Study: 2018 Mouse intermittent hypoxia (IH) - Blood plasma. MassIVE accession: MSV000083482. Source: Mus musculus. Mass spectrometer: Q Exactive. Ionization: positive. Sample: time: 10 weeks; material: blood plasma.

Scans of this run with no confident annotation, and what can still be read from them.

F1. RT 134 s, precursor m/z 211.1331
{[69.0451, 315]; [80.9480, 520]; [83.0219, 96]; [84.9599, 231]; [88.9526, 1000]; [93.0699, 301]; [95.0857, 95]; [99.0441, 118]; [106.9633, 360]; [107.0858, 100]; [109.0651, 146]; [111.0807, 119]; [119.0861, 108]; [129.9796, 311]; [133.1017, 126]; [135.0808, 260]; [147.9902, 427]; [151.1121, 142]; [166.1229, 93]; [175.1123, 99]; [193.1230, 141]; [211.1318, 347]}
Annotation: The ion is C12H19O3+. Some main peaks are unassigned, so the spectrum may be mixed.

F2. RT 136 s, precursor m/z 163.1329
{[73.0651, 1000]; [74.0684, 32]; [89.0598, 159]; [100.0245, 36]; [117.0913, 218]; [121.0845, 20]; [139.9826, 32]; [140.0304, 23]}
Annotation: [M+H]+ of C8H18O3, probably Diethylene glycol diethyl ether, CCOCCOCCOCC. Class: Organooxygen compounds. Confidence 0.79.
Structure candidates for C8H18O3 [M+H]+, most likely first: 0.79 Diethylene glycol diethyl ether, CCOCCOCCOCC; 0.21 other

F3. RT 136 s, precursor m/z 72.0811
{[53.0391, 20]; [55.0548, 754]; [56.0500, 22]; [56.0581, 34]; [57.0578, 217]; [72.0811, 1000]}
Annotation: The ion is C4H10N+. Confidence 1.00.

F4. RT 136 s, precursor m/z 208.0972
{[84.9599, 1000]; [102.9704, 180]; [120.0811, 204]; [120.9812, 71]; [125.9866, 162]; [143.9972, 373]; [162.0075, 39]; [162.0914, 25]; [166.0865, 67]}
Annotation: Ion formula probably C11H14NO3+. This spectrum alone may not be enough to confirm it. Some main peaks are unassigned, so the spectrum may be mixed.

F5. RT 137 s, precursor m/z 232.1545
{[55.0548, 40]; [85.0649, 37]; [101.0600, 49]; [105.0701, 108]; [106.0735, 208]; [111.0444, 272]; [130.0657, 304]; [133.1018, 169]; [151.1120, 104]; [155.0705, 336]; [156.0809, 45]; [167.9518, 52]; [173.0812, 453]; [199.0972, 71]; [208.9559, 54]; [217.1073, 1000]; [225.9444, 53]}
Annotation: The ion is C11H22NO4+. Confidence 0.97.

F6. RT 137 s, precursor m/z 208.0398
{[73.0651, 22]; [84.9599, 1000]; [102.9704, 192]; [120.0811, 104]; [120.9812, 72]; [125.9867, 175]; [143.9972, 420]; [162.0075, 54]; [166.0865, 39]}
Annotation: Likely calcium adduct ion: CaC7H10N3O2+. Confidence 0.80.

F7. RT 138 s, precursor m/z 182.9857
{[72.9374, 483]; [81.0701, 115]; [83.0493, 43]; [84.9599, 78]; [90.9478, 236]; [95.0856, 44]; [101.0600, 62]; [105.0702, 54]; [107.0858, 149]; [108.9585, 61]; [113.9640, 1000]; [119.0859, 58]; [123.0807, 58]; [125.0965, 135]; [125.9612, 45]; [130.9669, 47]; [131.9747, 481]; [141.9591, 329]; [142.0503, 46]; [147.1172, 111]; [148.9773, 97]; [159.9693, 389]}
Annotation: Reads as inorganic or metal-containing ion. Confidence 0.80.

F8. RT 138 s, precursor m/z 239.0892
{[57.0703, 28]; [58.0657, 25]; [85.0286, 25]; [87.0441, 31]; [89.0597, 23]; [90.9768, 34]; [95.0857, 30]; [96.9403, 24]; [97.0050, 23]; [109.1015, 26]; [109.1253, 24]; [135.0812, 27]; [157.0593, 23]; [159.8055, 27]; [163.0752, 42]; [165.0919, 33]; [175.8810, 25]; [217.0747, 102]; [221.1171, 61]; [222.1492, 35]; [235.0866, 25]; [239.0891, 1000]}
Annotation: The ion is C10H16NaO5+. This ion alone may not settle the call.

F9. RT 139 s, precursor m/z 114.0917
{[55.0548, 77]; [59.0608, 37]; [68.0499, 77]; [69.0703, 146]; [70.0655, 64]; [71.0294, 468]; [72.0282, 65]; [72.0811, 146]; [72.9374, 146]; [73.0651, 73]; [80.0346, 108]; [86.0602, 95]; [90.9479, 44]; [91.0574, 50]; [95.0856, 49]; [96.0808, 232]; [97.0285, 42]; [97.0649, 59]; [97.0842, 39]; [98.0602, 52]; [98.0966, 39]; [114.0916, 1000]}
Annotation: Ion C6H12NO+, likely [M+H]+ of C6H11NO; structure open. Confidence 0.75.

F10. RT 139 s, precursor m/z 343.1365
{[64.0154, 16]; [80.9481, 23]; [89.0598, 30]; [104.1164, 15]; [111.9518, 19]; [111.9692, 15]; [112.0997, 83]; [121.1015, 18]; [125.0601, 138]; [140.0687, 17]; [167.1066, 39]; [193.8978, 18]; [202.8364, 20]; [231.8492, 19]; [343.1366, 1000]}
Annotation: Ion formula probably C14H24NaO8+. Confidence 0.61.

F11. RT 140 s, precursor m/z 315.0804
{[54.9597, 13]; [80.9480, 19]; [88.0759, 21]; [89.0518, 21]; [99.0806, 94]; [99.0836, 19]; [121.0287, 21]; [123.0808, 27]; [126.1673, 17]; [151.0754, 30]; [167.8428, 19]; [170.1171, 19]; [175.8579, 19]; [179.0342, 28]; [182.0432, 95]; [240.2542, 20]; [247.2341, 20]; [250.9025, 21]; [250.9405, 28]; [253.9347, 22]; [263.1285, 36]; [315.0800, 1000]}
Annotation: [M+Na]+ of C10H16N2O8, probably EDTA, O=C(O)CN(CCN(CC(=O)O)CC(=O)O)CC(=O)O. Class: Carboxylic acids and derivatives. A better scan would help confirm this. Confidence 0.82.
Structure candidates for C10H16N2O8 [M+Na]+, most likely first: 0.82 EDTA, O=C(O)CN(CCN(CC(=O)O)CC(=O)O)CC(=O)O; 0.04 O=CC(O)N(CCN(CC(=O)O)CC(=O)O)CC(=O)O; 0.14 other

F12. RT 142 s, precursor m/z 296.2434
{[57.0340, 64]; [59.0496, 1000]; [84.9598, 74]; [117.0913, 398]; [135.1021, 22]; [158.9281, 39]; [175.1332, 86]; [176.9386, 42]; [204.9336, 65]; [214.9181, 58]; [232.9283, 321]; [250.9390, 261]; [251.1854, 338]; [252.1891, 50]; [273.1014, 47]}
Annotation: Tentatively CCOCC(C)OCC(C)OCC(C)OCC(C)O or a related isomer (C14H30O5, [M+NH4]+). Confidence 0.50.
Structure candidates for C14H30O5 [M+NH4]+, most likely first: 0.39 CCOCC(C)OCC(C)OCC(C)OCC(C)O; 0.23 2-[2-[2-(2-ethoxypropoxy)propoxy]propoxy]propan-1-ol, CCOC(C)COC(C)COC(C)COC(C)CO; 0.38 other

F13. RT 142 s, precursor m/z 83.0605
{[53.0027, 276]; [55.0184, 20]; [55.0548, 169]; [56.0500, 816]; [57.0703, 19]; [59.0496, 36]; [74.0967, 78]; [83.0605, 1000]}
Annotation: Ion C4H7N2+, likely [M+H]+ of C4H6N2; structure open. Confidence 0.89.
Structure candidates for C4H6N2 [M+H]+, most likely first: 0.42 Fomepizole, Cc1cn[nH]c1; 0.08 4-methylimidazole, Cc1cnc[nH]1; 0.50 other

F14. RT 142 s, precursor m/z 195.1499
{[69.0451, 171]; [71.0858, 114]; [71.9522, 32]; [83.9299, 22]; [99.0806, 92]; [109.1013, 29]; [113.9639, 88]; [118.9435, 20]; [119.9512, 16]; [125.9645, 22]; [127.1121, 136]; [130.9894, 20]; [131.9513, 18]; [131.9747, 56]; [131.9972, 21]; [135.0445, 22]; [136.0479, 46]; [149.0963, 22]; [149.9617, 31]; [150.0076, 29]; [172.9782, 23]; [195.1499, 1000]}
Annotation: Ion formula probably C11H19N2O+. Class: Azoles. Confidence 0.87.

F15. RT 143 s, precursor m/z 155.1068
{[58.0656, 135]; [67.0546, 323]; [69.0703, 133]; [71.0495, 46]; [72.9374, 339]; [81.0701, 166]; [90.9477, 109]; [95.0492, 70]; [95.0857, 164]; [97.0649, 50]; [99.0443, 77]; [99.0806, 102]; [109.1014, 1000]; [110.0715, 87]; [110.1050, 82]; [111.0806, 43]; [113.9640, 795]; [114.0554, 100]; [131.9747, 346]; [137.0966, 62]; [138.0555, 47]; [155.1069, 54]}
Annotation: Ion C9H15O2+, likely [M+H]+ of C9H14O2; structure open. Confidence 0.88.

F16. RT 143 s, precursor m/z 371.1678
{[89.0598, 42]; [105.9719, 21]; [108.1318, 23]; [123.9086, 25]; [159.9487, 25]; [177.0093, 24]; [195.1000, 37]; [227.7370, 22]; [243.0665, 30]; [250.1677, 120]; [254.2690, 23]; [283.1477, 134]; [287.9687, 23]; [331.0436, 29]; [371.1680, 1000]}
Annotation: Ion formula probably C16H28NaO8+. A better scan would help confirm this.

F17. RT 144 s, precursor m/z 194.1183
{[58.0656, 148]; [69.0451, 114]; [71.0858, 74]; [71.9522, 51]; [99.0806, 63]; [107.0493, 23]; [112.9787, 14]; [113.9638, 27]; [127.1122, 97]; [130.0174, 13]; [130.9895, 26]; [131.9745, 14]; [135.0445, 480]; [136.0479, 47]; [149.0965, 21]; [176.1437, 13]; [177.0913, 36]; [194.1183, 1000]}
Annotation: Ion C11H16NO2+, likely [M+H]+ of C11H15NO2; structure open. Confidence 0.80.

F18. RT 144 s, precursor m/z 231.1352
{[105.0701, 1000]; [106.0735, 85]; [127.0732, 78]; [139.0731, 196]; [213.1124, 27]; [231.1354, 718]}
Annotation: [M+H]+ of C11H14N6; best candidate, uncertain: 2-N-[(2-methylphenyl)methyl]-1,3,5-triazine-2,4,6-triamine, Cc1ccccc1CNc1nc(N)nc(N)n1. Class: Benzene and substituted derivatives. Confidence 0.51.
Structure candidates for C11H14N6 [M+H]+, most likely first: 0.51 2-N-[(2-methylphenyl)methyl]-1,3,5-triazine-2,4,6-triamine, Cc1ccccc1CNc1nc(N)nc(N)n1; 0.04 2-N-[(4-methylphenyl)methyl]-1,3,5-triazine-2,4,6-triamine, Cc1ccc(CNc2nc(N)nc(N)n2)cc1; 0.45 other

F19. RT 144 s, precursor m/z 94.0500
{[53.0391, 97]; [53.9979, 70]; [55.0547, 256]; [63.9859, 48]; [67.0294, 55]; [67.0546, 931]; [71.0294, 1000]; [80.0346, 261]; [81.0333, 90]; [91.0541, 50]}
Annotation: Not annotated.

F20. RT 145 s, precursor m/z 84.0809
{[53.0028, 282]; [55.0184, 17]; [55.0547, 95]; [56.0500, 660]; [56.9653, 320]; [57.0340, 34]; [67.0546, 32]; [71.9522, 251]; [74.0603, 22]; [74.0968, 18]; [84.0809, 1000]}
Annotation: The ion is C5H10N+.

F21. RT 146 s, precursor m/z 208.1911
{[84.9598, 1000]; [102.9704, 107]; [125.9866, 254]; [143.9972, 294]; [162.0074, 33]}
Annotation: Ion formula probably C10H26NO3+. This spectrum alone may not be enough to confirm it. Some main peaks are unassigned, so the spectrum may be mixed.

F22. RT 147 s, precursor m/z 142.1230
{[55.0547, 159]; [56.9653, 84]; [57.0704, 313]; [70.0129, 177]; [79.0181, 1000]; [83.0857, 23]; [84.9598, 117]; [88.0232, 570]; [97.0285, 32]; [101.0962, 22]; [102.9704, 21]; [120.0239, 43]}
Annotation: The ion is C8H16NO+. This ion alone may not settle the call. Some main peaks are unassigned, so the spectrum may be mixed.
